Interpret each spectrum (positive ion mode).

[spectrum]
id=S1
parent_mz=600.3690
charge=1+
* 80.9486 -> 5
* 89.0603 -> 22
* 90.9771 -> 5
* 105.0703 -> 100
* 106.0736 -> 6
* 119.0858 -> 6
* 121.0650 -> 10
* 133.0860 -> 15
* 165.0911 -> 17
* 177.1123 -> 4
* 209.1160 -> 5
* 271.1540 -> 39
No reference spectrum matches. Formula: undetermined. Fragments with one fitting formula: 121.0650 C8H9O+, 119.0858 C9H11+, 105.0703 C8H9+, 89.0603 C4H9O2+. Eluted at 2.7 min.

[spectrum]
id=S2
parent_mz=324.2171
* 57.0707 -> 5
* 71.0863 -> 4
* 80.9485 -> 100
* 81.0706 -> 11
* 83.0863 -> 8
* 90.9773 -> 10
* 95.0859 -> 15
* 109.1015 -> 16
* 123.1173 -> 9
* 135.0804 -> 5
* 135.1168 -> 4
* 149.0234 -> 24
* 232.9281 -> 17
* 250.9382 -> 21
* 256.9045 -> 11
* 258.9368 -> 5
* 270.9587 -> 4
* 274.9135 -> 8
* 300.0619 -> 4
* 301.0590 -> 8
Ion formula probably C18H30NO4+. Some main peaks are unassigned, so the spectrum may be mixed. Eluted at 2.6 min.

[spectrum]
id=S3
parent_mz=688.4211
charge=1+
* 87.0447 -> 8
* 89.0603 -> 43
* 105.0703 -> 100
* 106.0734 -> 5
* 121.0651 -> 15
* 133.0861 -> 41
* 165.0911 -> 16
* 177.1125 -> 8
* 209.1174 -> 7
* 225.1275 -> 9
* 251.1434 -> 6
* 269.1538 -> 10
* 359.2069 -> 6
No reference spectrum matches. Formula: undetermined. Fragments with one fitting formula: 121.0651 C8H9O+, 105.0703 C8H9+, 89.0603 C4H9O2+, 87.0447 C4H7O2+. Eluted at 2.6 min.

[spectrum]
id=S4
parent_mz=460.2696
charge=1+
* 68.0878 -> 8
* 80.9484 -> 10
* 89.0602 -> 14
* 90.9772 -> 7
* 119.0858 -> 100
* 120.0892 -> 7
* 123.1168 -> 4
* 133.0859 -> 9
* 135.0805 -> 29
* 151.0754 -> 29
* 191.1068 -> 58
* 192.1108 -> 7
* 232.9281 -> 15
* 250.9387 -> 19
Ion formula probably C27H34N5O2+. This scan alone may not settle the call. Eluted at 2.6 min.
Assigned peaks: 119.0858 C9H11+ | 135.0805 C9H11O+ | 151.0754 C9H11O2+ | 191.1068 C12H15O2+

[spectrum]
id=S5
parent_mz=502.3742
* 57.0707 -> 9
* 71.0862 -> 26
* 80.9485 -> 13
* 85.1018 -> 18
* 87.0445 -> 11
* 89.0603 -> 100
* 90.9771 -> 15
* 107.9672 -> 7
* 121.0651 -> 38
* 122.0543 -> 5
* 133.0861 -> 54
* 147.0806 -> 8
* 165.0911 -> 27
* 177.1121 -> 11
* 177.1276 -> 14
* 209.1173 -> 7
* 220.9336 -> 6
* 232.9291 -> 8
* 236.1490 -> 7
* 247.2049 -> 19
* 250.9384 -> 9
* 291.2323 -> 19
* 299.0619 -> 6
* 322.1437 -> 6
Tentatively CCCCCCCCCc1ccc(OCCOCCOCCOCCOCCOCCO)cc1 (C27H48O7, [M+NH4]+). Eluted at 2.7 min.
Chance of each structure for C27H48O7 [M+NH4]+: 0.56 CCCCCCCCCc1ccc(OCCOCCOCCOCCOCCOCCO)cc1 | 0.03 CCCCCCCCCc1ccccc1OCCOCCOCCOCCOCCOCCO | 0.41 none of these
Assigned peaks: 57.0707 C4H9+ | 71.0862 C5H11+ | 85.1018 C6H13+ | 87.0445 C4H7O2+ | 121.0651 C8H9O+ | 147.0806 C10H11O+ | 165.0911 C10H13O2+ | 177.1276 C12H17O+ | 209.1173 C12H17O3+ | 236.1490 C10H22NO5+

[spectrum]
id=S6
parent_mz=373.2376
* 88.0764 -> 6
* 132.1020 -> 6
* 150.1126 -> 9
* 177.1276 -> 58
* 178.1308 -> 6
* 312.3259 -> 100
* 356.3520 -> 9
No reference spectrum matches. Formula: undetermined. Fragments with one fitting formula: 150.1126 C6H16NO3+, 88.0764 C4H10NO+. Eluted at 2.7 min.

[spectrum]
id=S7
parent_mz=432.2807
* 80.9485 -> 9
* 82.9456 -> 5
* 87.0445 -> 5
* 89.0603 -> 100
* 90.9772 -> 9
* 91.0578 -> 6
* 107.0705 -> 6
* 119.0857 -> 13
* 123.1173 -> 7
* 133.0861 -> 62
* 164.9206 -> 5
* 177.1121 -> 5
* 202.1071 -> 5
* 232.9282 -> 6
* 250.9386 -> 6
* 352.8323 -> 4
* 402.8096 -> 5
[M+NH4]+ of C18H38O10; probably Nonaethylene glycol, OCCOCCOCCOCCOCCOCCOCCOCCOCCO or a near isomer. Class: Organooxygen compounds. Eluted at 2.7 min.
Chance of each structure for C18H38O10 [M+NH4]+: 0.40 Nonaethylene glycol, OCCOCCOCCOCCOCCOCCOCCOCCOCCO | 0.60 none of these
Assigned peaks: 87.0445 C4H7O2+ | 89.0603 C4H9O2+ | 107.0705 C4H11O3+ | 119.0857 C9H11+ | 133.0861 C6H13O3+ | 177.1121 C8H17O4+ | 202.1071 C9H16NO4+

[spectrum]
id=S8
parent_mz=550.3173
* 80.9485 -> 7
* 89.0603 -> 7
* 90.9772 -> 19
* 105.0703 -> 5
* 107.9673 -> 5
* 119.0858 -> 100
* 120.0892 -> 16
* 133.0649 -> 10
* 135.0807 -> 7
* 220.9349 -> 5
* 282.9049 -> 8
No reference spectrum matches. Formula: undetermined. Fragments with one fitting formula: 135.0807 C9H11O+, 119.0858 C9H11+, 105.0703 C8H9+, 89.0603 C4H9O2+. Eluted at 2.6 min.

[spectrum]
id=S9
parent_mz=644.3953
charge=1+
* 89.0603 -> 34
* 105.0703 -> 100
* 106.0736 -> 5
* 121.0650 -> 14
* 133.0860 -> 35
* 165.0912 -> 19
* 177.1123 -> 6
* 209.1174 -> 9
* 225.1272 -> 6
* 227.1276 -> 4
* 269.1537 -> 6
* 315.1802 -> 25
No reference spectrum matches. Formula: undetermined. Fragments with one fitting formula: 121.0650 C8H9O+, 105.0703 C8H9+, 89.0603 C4H9O2+. Eluted at 2.6 min.

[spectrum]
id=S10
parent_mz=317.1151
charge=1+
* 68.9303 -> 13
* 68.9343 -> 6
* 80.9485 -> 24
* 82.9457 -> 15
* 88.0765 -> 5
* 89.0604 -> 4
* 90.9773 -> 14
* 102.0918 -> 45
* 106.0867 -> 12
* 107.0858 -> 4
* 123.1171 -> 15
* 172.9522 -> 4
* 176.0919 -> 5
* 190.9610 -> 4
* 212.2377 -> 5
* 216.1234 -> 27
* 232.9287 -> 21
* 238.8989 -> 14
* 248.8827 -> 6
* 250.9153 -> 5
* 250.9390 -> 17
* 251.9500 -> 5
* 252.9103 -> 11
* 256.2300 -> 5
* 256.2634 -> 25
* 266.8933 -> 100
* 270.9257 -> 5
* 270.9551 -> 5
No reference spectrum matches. Formula: undetermined. Fragments with one fitting formula: 106.0867 C4H12NO2+, 102.0918 C5H12NO+. Eluted at 2.6 min.

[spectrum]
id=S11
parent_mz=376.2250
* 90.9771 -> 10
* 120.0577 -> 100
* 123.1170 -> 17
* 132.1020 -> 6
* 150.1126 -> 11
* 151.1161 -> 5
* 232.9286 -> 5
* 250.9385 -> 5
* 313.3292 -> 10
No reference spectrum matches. Formula candidates: C18H35NO5P+ 0.49. Fragments with one fitting formula: 150.1126 C6H16NO3+. Eluted at 2.7 min.

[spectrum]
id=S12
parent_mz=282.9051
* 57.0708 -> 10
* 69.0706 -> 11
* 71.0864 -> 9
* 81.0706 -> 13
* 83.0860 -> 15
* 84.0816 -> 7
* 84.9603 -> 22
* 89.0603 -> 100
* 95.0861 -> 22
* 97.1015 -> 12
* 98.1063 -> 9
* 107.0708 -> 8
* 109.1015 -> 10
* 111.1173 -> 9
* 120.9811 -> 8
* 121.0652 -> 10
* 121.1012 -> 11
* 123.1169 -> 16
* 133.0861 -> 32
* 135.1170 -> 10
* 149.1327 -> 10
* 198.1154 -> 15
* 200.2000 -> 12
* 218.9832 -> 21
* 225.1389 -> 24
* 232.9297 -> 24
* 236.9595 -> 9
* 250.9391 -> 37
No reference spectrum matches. Formula: undetermined. Fragments with one fitting formula: 81.0706 C6H9+, 71.0864 C5H11+, 69.0706 C5H9+. Eluted at 2.6 min.

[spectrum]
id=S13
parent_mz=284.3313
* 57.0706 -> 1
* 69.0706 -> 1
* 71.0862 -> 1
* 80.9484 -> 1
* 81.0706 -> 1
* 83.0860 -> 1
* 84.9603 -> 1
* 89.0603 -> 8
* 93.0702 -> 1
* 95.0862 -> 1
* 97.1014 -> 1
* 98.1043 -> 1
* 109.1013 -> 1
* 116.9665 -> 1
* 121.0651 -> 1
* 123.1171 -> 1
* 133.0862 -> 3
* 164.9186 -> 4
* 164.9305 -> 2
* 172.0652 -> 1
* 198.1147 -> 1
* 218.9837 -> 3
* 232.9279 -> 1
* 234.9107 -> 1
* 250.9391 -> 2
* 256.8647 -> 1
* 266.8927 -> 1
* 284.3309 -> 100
Ion formula probably C19H42N+. This spectrum alone may not be enough to confirm it. Eluted at 2.7 min.

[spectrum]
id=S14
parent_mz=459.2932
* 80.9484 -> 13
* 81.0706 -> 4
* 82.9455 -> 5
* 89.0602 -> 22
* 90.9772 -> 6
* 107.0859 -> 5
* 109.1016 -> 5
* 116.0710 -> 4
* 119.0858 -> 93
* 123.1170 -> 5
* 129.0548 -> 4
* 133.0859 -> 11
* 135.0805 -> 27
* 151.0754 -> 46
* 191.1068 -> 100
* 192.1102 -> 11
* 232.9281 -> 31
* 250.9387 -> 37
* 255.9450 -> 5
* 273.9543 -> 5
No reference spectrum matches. Formula: undetermined. Fragments with one fitting formula: 119.0858 C9H11+, 109.1016 C8H13+, 89.0602 C4H9O2+. Eluted at 2.6 min.

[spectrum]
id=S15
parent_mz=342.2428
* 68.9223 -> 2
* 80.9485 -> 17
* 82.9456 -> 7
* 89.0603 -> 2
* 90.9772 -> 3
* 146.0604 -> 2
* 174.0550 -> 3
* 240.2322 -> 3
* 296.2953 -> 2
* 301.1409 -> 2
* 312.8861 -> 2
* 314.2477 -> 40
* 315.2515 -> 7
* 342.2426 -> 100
[M+H]+ of C22H31NO2; a weak lead is 4-(dodecylamino)naphthalene-1,2-dione, CCCCCCCCCCCCNC1=CC(=O)C(=O)c2ccccc21 or something close to it. Eluted at 2.7 min.
Chance of each structure for C22H31NO2 [M+H]+: 0.59 4-(dodecylamino)naphthalene-1,2-dione, CCCCCCCCCCCCNC1=CC(=O)C(=O)c2ccccc21 | 0.41 none of these
Assigned peaks: 146.0604 C9H8NO+ (C13H24O lost) | 174.0550 C10H8NO2+ (C12H24 lost) | 314.2477 C21H32NO+ (CO lost) | 342.2426 C22H32NO2+ (precursor)

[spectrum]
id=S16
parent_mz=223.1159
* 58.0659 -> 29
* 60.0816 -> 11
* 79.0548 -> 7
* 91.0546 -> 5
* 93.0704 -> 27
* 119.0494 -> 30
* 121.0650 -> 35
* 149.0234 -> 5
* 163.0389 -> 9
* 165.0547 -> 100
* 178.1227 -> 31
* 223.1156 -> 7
Composition C12H16NO3+; not identified further. The selected precursor is its M+1 isotope peak. Eluted at 2.6 min.

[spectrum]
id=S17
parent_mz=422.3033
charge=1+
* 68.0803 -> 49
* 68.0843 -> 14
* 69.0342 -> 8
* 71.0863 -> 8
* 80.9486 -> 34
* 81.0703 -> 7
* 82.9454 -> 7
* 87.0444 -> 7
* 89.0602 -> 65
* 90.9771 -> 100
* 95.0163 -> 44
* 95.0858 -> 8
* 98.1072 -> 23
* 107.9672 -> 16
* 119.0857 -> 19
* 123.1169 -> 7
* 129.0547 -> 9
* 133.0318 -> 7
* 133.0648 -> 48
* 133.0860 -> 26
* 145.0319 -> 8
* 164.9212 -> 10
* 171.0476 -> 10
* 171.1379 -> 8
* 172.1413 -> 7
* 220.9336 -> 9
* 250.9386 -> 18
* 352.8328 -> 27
Ion formula probably C23H45KNO3+. Another ion of the same compound would help confirm this. Some main peaks are unassigned, so the spectrum may be mixed. Eluted at 2.5 min.

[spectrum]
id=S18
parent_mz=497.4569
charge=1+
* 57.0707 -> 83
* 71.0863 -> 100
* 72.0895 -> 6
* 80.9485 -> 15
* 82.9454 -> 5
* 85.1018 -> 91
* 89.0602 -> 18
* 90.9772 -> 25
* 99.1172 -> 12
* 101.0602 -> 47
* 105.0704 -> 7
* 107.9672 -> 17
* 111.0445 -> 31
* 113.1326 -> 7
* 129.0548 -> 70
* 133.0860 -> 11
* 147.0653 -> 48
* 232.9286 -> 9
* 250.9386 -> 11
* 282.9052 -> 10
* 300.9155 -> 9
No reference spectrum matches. Formula: undetermined. Fragments with one fitting formula: 129.0548 C6H9O3+, 113.1326 C8H17+, 111.0445 C6H7O2+, 105.0704 C8H9+, 101.0602 C5H9O2+, 99.1172 C7H15+, 89.0602 C4H9O2+, 85.1018 C6H13+, 71.0863 C5H11+, 57.0707 C4H9+. Eluted at 2.7 min.

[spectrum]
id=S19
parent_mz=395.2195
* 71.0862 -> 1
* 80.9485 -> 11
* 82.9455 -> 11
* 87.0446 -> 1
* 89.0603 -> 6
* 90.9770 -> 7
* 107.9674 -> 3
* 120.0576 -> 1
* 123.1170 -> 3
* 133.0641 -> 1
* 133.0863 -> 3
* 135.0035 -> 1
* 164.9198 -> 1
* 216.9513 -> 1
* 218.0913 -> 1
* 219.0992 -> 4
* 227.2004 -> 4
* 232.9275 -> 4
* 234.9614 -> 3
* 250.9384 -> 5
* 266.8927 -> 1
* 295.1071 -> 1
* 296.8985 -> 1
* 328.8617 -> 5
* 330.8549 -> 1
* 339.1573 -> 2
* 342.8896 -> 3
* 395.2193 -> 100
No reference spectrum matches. Formula: undetermined. Losses from the precursor: C4H8 to 339.1573. Fragments with one fitting formula: 133.0863 C6H13O3+, 89.0603 C4H9O2+, 87.0446 C4H7O2+, 71.0862 C5H11+. Eluted at 2.7 min.

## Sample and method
Organism or sample type: Mus musculus
Mass spectrometer: Q Exactive Plus
Strain: Neuro-2a
Material: cells
Treatment: acetamiprid
Dataset: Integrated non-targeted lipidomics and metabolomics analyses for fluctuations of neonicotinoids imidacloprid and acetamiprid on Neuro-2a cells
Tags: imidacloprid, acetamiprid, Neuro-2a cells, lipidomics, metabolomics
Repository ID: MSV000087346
